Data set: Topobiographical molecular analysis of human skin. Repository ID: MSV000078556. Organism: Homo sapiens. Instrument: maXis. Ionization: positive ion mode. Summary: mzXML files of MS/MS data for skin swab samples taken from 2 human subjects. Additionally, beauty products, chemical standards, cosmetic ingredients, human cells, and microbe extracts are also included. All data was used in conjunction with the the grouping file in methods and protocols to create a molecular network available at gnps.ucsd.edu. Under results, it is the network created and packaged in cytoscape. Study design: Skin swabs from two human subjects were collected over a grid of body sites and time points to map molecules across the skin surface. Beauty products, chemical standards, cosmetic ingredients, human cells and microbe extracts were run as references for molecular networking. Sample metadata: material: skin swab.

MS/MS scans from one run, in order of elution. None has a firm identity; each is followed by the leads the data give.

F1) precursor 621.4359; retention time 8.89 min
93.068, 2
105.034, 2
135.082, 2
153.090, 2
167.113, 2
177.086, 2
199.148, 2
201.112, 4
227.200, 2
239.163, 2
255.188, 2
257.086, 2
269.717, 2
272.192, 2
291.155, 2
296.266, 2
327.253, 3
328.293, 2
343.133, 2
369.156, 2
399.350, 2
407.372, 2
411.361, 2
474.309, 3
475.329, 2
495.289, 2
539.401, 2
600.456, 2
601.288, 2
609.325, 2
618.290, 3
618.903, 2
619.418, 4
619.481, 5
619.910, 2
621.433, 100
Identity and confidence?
Ion C34H62NaO8+, likely [M+Na]+ of C34H62O8; structure open. Another ion of the same compound would help confirm this. Estimated probability 0.87.
Assigned peaks: 621.433 = C34H62NaO8+ (precursor); 495.289 = C25H44NaO8+ loss of C9H18; 475.329 = C25H47O8+ loss of C9H15Na; 411.361 = C27H48NaO+; 327.253 = C19H35O4+; 227.200 = C14H27O2+; 201.112 = C10H17O4+; 199.148 = C15H19+; 177.086 = C9H14NaO2+; 135.082 = C9H11O+; 105.034 = C7H5O+

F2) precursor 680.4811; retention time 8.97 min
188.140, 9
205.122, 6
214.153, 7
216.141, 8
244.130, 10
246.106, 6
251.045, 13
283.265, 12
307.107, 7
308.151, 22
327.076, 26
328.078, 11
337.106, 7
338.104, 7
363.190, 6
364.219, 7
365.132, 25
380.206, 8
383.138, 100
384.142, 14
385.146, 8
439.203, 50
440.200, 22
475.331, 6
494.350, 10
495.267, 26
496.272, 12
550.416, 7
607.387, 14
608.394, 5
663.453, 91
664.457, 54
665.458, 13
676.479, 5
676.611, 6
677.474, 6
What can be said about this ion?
Ion formula probably C42H67NO4P+. Estimated probability 0.84.
Assigned peaks: 663.453 = C42H64O4P+ loss of NH3; 607.387 = C38H56O4P+ loss of C4H11N; 495.267 = C30H40O4P+ loss of C12H27N; 475.331 = C29H48O3P+; 440.200 = C25H31NO4P+; 439.203 = C26H32O4P+; 383.138 = C22H24O4P+; 251.045 = C12H12O4P+

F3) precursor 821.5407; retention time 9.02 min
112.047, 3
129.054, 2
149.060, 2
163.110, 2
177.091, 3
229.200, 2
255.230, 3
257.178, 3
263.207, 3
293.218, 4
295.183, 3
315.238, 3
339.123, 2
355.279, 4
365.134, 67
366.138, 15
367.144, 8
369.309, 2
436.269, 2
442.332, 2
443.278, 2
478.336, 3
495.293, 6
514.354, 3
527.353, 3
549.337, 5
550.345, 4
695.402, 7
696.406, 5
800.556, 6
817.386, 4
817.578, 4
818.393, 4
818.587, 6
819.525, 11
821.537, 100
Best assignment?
Ion formula probably C44H78NaO12+. Another ion of the same compound would help confirm this. Estimated probability 0.54.
Assigned peaks: 821.537 = C44H78NaO12+ (precursor); 695.402 = C35H60NaO12+ loss of C9H18; 295.183 = C15H28NaO4+; 255.230 = C16H31O2+; 177.091 = C11H13O2+

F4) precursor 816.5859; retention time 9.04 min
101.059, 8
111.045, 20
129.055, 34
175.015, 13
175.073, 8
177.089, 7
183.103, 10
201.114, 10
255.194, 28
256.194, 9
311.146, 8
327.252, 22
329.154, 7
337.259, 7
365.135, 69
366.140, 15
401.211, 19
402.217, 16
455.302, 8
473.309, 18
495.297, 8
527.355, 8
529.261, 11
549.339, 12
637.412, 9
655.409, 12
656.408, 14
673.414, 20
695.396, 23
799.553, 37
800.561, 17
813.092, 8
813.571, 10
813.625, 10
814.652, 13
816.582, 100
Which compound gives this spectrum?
Ion formula probably C44H82NO12+. A better scan would help confirm this. Estimated probability 0.70.
Assigned peaks: 799.553 = C44H79O12+ loss of NH3; 673.414 = C35H61O12+ loss of C9H21N; 637.412 = C32H61O12+ loss of C12H21N; 527.355 = C29H51O8+; 473.309 = C25H45O8+; 455.302 = C25H43O7+; 402.217 = C30H28N+; 337.259 = C17H37O6+; 327.252 = C19H35O4+; 311.146 = C16H23O6+; 255.194 = C15H27O3+; 177.089 = C11H13O2+; 175.073 = C11H11O2+; 129.055 = C6H9O3+; 111.045 = C6H7O2+; 101.059 = C5H9O2+

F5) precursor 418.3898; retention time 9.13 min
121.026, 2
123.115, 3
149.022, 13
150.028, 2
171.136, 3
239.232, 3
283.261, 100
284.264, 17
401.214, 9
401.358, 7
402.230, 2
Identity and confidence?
Composition C24H52NO4+; not identified further. Much of the strong signal is not assigned to this ion.

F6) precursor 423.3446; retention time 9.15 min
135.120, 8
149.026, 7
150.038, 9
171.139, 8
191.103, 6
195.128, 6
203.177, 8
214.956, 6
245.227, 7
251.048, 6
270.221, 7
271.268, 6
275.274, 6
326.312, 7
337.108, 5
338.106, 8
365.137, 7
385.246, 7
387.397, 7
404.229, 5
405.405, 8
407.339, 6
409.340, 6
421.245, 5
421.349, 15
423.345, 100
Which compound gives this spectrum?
Composition C24H48NaO4+; not identified further. Another ion of the same compound would help confirm this.

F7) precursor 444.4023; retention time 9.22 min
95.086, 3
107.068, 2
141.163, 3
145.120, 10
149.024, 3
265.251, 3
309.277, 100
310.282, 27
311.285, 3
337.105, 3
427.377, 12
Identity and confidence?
Composition C26H54NO4+; not identified further. Much of the strong signal is not assigned to this ion.

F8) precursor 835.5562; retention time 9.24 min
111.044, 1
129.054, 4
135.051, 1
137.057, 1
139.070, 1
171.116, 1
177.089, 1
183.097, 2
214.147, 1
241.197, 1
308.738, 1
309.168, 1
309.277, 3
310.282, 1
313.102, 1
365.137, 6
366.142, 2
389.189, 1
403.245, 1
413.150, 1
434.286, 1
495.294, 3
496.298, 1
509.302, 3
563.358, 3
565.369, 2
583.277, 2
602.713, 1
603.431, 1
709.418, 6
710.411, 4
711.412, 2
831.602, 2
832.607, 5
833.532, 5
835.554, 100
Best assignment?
Ion C45H80NaO12+, likely [M+Na]+ of C45H80O12; structure open. Another ion of the same compound would help confirm this. Estimated probability 0.77.
Assigned peaks: 835.554 = C45H80NaO12+ (precursor); 183.097 = C8H16NaO3+; 171.116 = C13H15+; 137.057 = C6H10NaO2+; 129.054 = C6H9O3+; 111.044 = C6H7O2+

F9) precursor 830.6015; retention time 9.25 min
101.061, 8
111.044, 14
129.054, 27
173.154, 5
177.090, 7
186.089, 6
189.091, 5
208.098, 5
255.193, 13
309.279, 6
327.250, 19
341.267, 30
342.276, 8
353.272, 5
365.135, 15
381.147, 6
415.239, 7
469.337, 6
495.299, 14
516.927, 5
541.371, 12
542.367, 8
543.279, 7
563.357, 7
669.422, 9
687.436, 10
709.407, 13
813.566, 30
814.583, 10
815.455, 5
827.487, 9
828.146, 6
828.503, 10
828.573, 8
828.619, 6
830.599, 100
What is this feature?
Ion formula probably C45H84NO12+. A better scan would help confirm this. Estimated probability 0.82.
Assigned peaks: 830.599 = C45H84NO12+ (precursor); 813.566 = C45H81O12+ loss of NH3; 687.436 = C36H63O12+ loss of C9H21N; 542.367 = C29H52NO8+; 541.371 = C30H53O8+; 469.337 = C23H49O9+; 415.239 = C32H31+; 365.135 = C22H21O5+; 342.276 = C23H36NO+; 341.267 = C20H37O4+; 327.250 = C19H35O4+; 309.279 = C20H37O2+; 255.193 = C15H27O3+; 208.098 = C11H14NO3+; 189.091 = C12H13O2+; 186.089 = C12H12NO+; 177.090 = C11H13O2+; 173.154 = C10H21O2+; 129.054 = C6H9O3+; 111.044 = C6H7O2+

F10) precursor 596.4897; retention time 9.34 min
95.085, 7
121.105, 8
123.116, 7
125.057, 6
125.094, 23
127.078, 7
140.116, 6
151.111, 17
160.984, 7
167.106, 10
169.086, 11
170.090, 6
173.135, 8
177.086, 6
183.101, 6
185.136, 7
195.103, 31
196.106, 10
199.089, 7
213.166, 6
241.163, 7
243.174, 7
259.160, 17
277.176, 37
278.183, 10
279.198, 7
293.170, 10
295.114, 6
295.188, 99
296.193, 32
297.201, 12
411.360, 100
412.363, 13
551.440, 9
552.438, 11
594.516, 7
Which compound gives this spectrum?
Ion formula probably C35H66NO6+. A better scan would help confirm this. Estimated probability 0.89.
Assigned peaks: 297.201 = C17H29O4+; 295.188 = C17H27O4+; 293.170 = C17H25O4+; 277.176 = C17H25O3+; 243.174 = C17H23O+; 183.101 = C10H15O3+; 169.086 = C9H13O3+; 167.106 = C10H15O2+; 151.111 = C10H15O+; 125.094 = C8H13O+; 125.057 = C7H9O2+; 123.116 = C9H15+; 95.085 = C7H11+

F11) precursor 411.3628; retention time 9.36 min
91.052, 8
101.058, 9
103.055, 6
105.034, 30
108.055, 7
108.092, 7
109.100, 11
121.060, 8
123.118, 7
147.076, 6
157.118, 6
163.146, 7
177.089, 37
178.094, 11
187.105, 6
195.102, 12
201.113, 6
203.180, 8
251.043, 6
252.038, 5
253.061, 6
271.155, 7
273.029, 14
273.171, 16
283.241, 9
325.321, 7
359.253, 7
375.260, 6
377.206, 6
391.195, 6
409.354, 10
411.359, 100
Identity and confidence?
Ion formula probably C29H47O+. Possibly formed in the source.

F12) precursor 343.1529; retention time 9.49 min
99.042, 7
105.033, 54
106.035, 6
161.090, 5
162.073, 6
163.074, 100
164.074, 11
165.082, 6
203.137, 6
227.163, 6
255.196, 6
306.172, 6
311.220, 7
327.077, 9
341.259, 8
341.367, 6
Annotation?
[M+H]+ of C20H22O5; probably Di(propylene glycol) dibenzoate, CC(COCC(C)OC(=O)c1ccccc1)OC(=O)c1ccccc1 or a near isomer. A better scan would help confirm this. Estimated probability 0.74.
Candidates for C20H22O5 [M+H]+, with the chance of each: 0.35 Di(propylene glycol) dibenzoate, CC(COCC(C)OC(=O)c1ccccc1)OC(=O)c1ccccc1; 0.08 2-(2-benzoyloxypropoxy)propyl benzoate, CC(COC(=O)c1ccccc1)OCC(C)OC(=O)c1ccccc1; 0.07 3-(3-benzoyloxypropoxy)propyl benzoate, O=C(OCCCOCCCOC(=O)c1ccccc1)c1ccccc1; 0.06 2-(1-benzoyloxypropan-2-yloxy)propyl benzoate, CC(COC(=O)c1ccccc1)OC(C)COC(=O)c1ccccc1; 0.44 other
Assigned peaks: 163.074 = C10H11O2+ loss of C10H12O3; 105.033 = C7H5O+; 99.042 = C5H7O2+

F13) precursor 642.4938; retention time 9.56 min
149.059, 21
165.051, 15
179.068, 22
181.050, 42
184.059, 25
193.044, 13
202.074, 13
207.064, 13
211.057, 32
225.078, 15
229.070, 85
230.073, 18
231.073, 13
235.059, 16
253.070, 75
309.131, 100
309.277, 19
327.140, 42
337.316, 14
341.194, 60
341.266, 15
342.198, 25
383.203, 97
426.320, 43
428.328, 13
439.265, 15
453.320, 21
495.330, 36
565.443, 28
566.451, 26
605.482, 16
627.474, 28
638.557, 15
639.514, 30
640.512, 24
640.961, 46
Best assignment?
Ion formula probably C36H68NO8+. A better scan would help confirm this. Estimated probability 0.77.
Assigned peaks: 565.443 = C34H61O6+ loss of C2H7NO2; 453.320 = C26H45O6+ loss of C10H23NO2; 426.320 = C24H44NO5+; 341.266 = C20H37O4+; 341.194 = C18H29O6+; 309.277 = C20H37O2+; 309.131 = C16H21O6+; 253.070 = C12H13O6+; 235.059 = C12H11O5+; 229.070 = C10H13O6+; 211.057 = C10H11O5+; 207.064 = C11H11O4+; 184.059 = C8H10NO4+; 181.050 = C9H9O4+; 179.068 = C10H11O3+; 149.059 = C9H9O2+

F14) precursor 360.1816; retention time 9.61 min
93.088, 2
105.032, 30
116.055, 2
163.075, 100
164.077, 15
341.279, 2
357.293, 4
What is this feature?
[M+NH4]+ of C20H22O5; probably Di(propylene glycol) dibenzoate, CC(COCC(C)OC(=O)c1ccccc1)OC(=O)c1ccccc1 or a near isomer. Class: Benzene and substituted derivatives. Estimated probability 0.81.
Candidates for C20H22O5 [M+NH4]+, with the chance of each: 0.34 Di(propylene glycol) dibenzoate, CC(COCC(C)OC(=O)c1ccccc1)OC(=O)c1ccccc1; 0.14 2-(2-benzoyloxypropoxy)propyl benzoate, CC(COC(=O)c1ccccc1)OCC(C)OC(=O)c1ccccc1; 0.06 2-(1-benzoyloxypropan-2-yloxy)propyl benzoate, CC(COC(=O)c1ccccc1)OC(C)COC(=O)c1ccccc1; 0.04 3-(3-benzoyloxypropoxy)propyl benzoate, O=C(OCCCOCCCOC(=O)c1ccccc1)c1ccccc1; 0.42 other
Assigned peaks: 163.075 = C10H11O2+ loss of C10H15NO3; 105.032 = C7H5O+

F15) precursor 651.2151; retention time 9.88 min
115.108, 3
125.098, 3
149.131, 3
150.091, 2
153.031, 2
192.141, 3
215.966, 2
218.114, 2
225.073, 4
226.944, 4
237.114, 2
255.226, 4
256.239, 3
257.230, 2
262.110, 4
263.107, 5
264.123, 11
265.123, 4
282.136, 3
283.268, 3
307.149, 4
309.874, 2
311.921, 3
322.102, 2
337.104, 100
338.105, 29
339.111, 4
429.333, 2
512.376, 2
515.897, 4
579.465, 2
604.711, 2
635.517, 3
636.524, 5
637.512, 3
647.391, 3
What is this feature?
Ion formula probably C36H36NaO10+. A better scan would help confirm this. Estimated probability 0.60.
